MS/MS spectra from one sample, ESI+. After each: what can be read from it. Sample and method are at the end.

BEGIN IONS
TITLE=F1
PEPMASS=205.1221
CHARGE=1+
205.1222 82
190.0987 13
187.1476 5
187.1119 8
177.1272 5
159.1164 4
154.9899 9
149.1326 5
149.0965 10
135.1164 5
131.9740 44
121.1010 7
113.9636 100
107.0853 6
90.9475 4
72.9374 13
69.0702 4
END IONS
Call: Likely inorganic or metal-containing ion. Estimated probability 0.80. Elutes at 7.1 min.

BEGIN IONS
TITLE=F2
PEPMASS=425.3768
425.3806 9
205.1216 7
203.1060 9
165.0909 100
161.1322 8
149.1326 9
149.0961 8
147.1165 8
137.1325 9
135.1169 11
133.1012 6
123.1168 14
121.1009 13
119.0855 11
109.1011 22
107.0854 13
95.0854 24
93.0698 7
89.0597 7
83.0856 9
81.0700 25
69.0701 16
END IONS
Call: Best ion formula, uncertain: C30H49O+. Estimated probability 0.74. Elutes at 7.1 min.
Annotated peaks: 69.0701 C5H9+; 81.0700 C6H9+; 83.0856 C6H11+; 93.0698 C7H9+; 95.0854 C7H11+; 107.0854 C8H11+; 109.1011 C8H13+; 119.0855 C9H11+; 123.1168 C9H15+; 133.1012 C10H13+; 137.1325 C10H17+; 147.1165 C11H15+; 149.0961 C10H13O+; 149.1326 C11H17+; 161.1322 C12H17+; 425.3806 C30H49O+ precursor

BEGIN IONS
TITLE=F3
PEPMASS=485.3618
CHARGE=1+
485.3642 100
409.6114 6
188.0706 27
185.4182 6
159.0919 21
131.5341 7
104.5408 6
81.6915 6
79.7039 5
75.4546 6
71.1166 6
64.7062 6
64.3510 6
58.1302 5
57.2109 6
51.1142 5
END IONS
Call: Best ion formula, uncertain: C31H49O4+. Another ion of the same compound would help confirm this. Elutes at 7.1 min.

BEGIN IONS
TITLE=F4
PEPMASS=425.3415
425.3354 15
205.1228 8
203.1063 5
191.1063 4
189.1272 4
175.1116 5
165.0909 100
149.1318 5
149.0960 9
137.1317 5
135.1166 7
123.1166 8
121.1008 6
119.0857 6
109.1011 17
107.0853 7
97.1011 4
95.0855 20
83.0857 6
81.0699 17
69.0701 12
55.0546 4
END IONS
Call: [M+H]+ of C29H44O2; a weak lead is alpha-Tocotrienol, CC(C)=CCCC(C)=CCCC(C)=CCCC1(C)CCc2c(C)c(O)c(C)c(C)c2O1 or something close to it. Class: Prenol lipids. Estimated probability 0.52. Elutes at 7.1 min.
Annotated peaks: 55.0546 C4H7+; 69.0701 C5H9+; 81.0699 C6H9+; 83.0857 C6H11+; 95.0855 C7H11+; 97.1011 C7H13+; 107.0853 C8H11+; 109.1011 C8H13+; 119.0857 C9H11+; 123.1166 C9H15+; 137.1317 C10H17+; 149.0960 C10H13O+; 149.1318 C11H17+; 165.0909 C10H13O2+; 175.1116 C12H15O+; 189.1272 C13H17O+; 191.1063 C12H15O2+; 203.1063 C13H15O2+; 205.1228 C13H17O2+
Candidates for C29H44O2 [M+H]+, with the chance of each: alpha-Tocotrienol, CC(C)=CCCC(C)=CCCC(C)=CCCC1(C)CCc2c(C)c(O)c(C)c(C)c2O1: 39%; C=CC(=C(C)CCC=C(C)CCCC(C)C)C1(C)CCc2c(C)c(O)c(C)c(C)c2O1: 3%; something else: 58%

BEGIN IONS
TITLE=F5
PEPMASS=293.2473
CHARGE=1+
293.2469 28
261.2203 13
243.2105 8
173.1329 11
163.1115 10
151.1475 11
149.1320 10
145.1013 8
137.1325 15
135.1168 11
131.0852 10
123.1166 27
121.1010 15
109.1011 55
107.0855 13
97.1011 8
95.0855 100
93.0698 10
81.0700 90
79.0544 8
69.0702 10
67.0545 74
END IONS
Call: A weak lead: FA 18:3 methyl ester, C19H32O2, [M+H]+. Estimated probability 0.59. Elutes at 7.1 min.
Annotated peaks: 67.0545 C5H7+; 69.0702 C5H9+; 79.0544 C6H7+; 81.0700 C6H9+; 93.0698 C7H9+; 95.0855 C7H11+; 97.1011 C7H13+; 107.0855 C8H11+; 109.1011 C8H13+; 123.1166 C9H15+; 131.0852 C10H11+; 137.1325 C10H17+; 145.1013 C11H13+; 149.1320 C11H17+; 151.1475 C11H19+; 163.1115 C11H15O+; 243.2105 C18H27+; 261.2203 C18H29O+; 293.2469 C19H33O2+ precursor

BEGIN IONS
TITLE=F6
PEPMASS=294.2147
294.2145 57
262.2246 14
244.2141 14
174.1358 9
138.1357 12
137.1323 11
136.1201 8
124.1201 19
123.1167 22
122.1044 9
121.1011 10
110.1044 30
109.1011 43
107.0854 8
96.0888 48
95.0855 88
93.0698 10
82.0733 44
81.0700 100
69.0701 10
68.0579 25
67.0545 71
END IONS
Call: Best ion formula, uncertain: C18H29O3+. What was isolated is the M+1 isotope of that ion. Estimated probability 0.67. Elutes at 7.1 min.

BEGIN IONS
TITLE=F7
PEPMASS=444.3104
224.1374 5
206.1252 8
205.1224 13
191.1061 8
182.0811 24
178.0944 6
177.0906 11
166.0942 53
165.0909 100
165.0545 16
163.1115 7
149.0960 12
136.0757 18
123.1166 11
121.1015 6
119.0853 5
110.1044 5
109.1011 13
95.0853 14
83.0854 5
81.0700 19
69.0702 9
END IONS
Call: A weak lead: FA 18:2 amide of tyrosine, C27H41NO4, [M+H]+. Estimated probability 0.68. Elutes at 7.2 min.
Annotated peaks: 69.0702 C5H9+; 81.0700 C6H9+; 83.0854 C6H11+; 95.0853 C7H11+; 109.1011 C8H13+; 119.0853 C9H11+; 123.1166 C9H15+; 136.0757 C8H10NO+; 149.0960 C10H13O+; 163.1115 C11H15O+; 165.0545 C9H9O3+; 165.0909 C10H13O2+; 177.0906 C11H13O2+; 182.0811 C9H12NO3+; 191.1061 C12H15O2+; 205.1224 C13H17O2+

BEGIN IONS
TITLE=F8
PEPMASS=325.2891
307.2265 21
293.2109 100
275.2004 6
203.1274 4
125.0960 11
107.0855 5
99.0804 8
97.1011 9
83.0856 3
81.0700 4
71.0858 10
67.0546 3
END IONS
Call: Composition C24H37+; not identified further. This scan alone may not settle the call. Some main peaks are unassigned, so the spectrum may be mixed. Elutes at 7.1 min.

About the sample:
Source given for the study: environmental samples
Instrument: Q Exactive
Study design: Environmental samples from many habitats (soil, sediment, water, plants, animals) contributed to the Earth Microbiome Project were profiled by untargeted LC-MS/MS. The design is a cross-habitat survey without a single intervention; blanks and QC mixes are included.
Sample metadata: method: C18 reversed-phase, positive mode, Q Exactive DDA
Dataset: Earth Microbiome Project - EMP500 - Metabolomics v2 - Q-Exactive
